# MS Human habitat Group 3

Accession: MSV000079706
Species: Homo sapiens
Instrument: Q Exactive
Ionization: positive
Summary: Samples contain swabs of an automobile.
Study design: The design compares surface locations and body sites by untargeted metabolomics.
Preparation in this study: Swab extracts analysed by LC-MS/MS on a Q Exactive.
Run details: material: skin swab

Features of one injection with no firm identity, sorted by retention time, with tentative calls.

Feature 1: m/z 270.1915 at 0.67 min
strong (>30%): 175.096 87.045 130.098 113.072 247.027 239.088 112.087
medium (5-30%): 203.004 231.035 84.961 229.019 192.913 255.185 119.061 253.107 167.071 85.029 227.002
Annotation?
Tentative composition C11H28NO6+. A better scan would help confirm this.

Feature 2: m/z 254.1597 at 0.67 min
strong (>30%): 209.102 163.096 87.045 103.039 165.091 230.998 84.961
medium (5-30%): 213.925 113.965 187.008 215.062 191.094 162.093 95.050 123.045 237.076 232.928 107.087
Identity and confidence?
Composition C10H24NO6+; not identified further. A better scan would help confirm this.

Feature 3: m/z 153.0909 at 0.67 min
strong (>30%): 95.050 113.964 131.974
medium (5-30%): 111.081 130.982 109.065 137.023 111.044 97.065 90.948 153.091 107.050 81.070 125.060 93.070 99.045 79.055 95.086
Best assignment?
Likely formula C9H12O2 ([M+H]+, ion C9H13O2+).
Peak formulas, by exact mass: 79.055: C6H7+; 81.070: C6H9+; 93.070: C7H9+; 95.050: C6H7O+; 95.086: C7H11+; 97.065: C6H9O+; 99.045: C5H7O2+; 107.050: C7H7O+; 109.065: C7H9O+; 111.044: C6H7O2+; 111.081: C7H11O+; 125.060: C7H9O2+; 153.091: precursor

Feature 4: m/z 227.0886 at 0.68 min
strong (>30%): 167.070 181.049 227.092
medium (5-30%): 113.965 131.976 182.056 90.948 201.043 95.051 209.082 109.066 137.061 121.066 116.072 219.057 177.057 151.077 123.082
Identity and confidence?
Composition C9H16NaO5+; not identified further. This ion alone may not settle the call.

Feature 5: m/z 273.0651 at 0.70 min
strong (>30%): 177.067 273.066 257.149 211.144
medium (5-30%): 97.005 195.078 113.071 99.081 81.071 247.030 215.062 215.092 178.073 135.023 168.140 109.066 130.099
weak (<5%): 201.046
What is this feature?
Low-mass fragments fit 113.071 C5H9N2O+, 99.081 C6H11O+.

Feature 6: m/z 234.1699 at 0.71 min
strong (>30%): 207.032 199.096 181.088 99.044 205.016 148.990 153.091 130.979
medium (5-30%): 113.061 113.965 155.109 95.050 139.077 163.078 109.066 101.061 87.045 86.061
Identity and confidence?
Likely formula C11H20O4 ([M+NH4]+, ion C11H24NO4+). Some main peaks are unassigned, so the spectrum may be mixed.

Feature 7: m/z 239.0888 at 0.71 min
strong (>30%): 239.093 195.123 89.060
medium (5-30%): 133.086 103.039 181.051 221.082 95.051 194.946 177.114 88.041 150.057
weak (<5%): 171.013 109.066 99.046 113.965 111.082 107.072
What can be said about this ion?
Low-mass fragments fit 133.086 C6H13O3+, 103.039 C4H7O3+, 89.060 C4H9O2+. Often a marker: 133.086 (polyethylene glycol unit), 89.060 (polyethylene glycol unit); isomers are possible.

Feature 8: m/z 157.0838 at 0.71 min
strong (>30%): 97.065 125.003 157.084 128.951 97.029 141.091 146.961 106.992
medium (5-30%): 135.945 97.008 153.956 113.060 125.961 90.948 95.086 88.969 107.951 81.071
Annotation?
Tentative composition C6H14NaO3+. The call may need more than this one scan. Some main peaks are unassigned, so the spectrum may be mixed.

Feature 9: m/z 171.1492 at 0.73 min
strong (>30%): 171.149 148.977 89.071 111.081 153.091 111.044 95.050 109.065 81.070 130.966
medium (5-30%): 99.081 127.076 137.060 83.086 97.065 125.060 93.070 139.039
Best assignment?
Composition C9H19N2O+; not identified further. A better scan would help confirm this. Some main peaks are unassigned, so the spectrum may be mixed.

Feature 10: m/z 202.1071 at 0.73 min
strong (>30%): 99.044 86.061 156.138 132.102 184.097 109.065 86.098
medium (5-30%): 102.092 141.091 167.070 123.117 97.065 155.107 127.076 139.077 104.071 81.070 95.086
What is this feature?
[M+H]+ of C9H15NO4; best candidate, uncertain: 4-(4-oxopentanoylamino)butanoic acid, CC(=O)CCC(=O)NCCCC(=O)O.
Peak formulas, by exact mass: 81.070: C6H9+; 86.061: C4H8NO+; 95.086: C7H11+; 97.065: C6H9O+; 99.044: C5H7O2+; 102.092: C5H12NO+; 104.071: C4H10NO2+; 109.065: C7H9O+; 127.076: C7H11O2+; 132.102: C6H14NO2+; 141.091: C8H13O2+; 167.070: C9H11O3+; 184.097: C9H14NO3+
Chance of each structure for C9H15NO4 [M+H]+: 4-(4-oxopentanoylamino)butanoic acid, CC(=O)CCC(=O)NCCCC(=O)O: 0.52; other: 0.48

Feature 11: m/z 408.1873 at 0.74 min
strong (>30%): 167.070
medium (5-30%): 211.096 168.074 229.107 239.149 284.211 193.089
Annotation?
[M+NH4]+ of C17H26O10; a weak lead is COc1cc(CC(O)CO)cc(OC)c1OC1OC(CO)C(O)C(O)C1O or something close to it.
Peak formulas, by exact mass: 167.070: C9H11O3+; 211.096: C11H15O4+; 229.107: C11H17O5+; 239.149: C10H23O6+
Chance of each structure for C17H26O10 [M+NH4]+: COc1cc(CC(O)CO)cc(OC)c1OC1OC(CO)C(O)C(O)C1O: 0.52; Todatriol glucoside, COc1cc(CC(O)COC2OC(CO)C(O)C(O)C2O)cc(O)c1OC: 0.10; COc1cc(CC(O)COC2OC(CO)C(O)C(O)C2O)cc(OC)c1O: 0.06; other: 0.32

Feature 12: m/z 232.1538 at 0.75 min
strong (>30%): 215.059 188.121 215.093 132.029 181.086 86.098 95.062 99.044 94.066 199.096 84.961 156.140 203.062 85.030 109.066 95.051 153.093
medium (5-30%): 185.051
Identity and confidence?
Tentative composition C11H22NO4+. Some main peaks are unassigned, so the spectrum may be mixed.

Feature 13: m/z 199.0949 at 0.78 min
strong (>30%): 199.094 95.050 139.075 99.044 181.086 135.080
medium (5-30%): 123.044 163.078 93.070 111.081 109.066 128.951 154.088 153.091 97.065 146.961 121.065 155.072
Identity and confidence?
Precursor loses H2O to 181.086. Low-mass fragments fit 123.044 C7H7O2+, 121.065 C8H9O+, 111.081 C7H11O+, 99.044 C5H7O2+, 93.070 C7H9+.

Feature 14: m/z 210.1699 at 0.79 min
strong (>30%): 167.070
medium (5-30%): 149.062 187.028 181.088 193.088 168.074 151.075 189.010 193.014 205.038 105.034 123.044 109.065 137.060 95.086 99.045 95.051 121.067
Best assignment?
Not annotated.

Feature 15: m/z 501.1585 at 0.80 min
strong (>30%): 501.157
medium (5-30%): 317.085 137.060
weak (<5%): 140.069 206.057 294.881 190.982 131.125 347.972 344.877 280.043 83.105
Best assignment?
Likely formula C20H30O13 ([M+Na]+, ion C20H30NaO13+). Class: Organooxygen compounds. A better scan would help confirm this.
Peak formulas, by exact mass: 137.060: C8H9O2+; 190.982: C5H3O8+; 206.057: C11H10O4+•; 317.085: C11H18NaO9+; 501.157: precursor

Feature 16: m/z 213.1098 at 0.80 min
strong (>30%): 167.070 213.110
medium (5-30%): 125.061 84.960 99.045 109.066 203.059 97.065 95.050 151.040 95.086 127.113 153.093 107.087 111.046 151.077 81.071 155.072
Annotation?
Tentative composition C9H18NaO4+. The call may need more than this one scan. Some main peaks are unassigned, so the spectrum may be mixed.

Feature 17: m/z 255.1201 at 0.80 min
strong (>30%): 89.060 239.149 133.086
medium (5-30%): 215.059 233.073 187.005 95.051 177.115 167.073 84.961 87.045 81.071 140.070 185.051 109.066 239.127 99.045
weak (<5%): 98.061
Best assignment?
Low-mass fragments fit 133.086 C6H13O3+, 89.060 C4H9O2+. Often a marker: 133.086 (polyethylene glycol unit), 89.060 (polyethylene glycol unit); isomers are possible.

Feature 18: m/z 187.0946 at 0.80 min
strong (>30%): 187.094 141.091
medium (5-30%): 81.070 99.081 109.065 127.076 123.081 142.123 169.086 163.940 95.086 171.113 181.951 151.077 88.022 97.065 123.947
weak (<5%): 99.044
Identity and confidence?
Low-mass fragments fit 141.091 C8H13O2+.

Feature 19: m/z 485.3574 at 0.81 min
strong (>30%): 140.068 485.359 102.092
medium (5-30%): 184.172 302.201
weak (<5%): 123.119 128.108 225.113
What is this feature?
Tentative composition C26H49N2O6+. A better scan would help confirm this. Some main peaks are unassigned, so the spectrum may be mixed.

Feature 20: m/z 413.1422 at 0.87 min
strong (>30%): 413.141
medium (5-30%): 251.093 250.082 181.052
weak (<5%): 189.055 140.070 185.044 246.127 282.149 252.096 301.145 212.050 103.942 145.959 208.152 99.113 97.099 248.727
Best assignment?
Likely formula C17H26O10 ([M+Na]+, ion C17H26NaO10+). A better scan would help confirm this.
Peak formulas, by exact mass: 185.044: C8H9O5+; 189.055: C11H9O3+; 250.082: C11H15NaO5+•; 251.093: C13H15O5+; 413.141: precursor
Chance of each structure for C17H26O10 [M+Na]+: COc1cc(CC(O)CO)cc(OC)c1OC1OC(CO)C(O)C(O)C1O: 0.43; other: 0.57

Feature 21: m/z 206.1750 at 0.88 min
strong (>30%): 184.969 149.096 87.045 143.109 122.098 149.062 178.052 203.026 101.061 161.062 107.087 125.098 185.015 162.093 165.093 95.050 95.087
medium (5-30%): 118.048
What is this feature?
Likely formula C10H20O3 ([M+NH4]+, ion C10H24NO3+). Some main peaks are unassigned, so the spectrum may be mixed.

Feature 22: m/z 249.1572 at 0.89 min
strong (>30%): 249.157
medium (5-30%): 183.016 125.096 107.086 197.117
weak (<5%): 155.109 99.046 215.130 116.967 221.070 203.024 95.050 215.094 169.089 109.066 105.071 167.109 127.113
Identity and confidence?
Composition C12H22N2NaO2+; not identified further. A better scan would help confirm this.

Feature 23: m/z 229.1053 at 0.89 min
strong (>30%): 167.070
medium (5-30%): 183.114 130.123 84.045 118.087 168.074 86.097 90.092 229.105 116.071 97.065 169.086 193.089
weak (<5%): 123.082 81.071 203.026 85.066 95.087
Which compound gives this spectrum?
Low-mass fragments fit 118.087 C5H12NO2+, 90.092 C4H12NO+, 86.097 C5H12N+, 84.045 C4H6NO+.

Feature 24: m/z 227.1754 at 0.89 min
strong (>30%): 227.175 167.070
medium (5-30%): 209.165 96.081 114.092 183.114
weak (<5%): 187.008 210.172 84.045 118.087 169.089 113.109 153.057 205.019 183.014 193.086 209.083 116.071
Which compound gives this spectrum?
Composition C12H23N2O2+; not identified further. A better scan would help confirm this.
Peak formulas, by exact mass: 84.045: C4H6NO+; 96.081: C6H10N+; 114.092: C6H12NO+; 116.071: C5H10NO2+; 118.087: C5H12NO2+; 183.114: C9H15N2O2+; 209.165: C12H21N2O+; 227.175: precursor

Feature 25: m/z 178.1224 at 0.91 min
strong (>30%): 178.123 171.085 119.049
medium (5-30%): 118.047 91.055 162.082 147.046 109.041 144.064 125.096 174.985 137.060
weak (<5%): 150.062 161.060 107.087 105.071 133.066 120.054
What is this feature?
Tentative composition C11H16NO+.
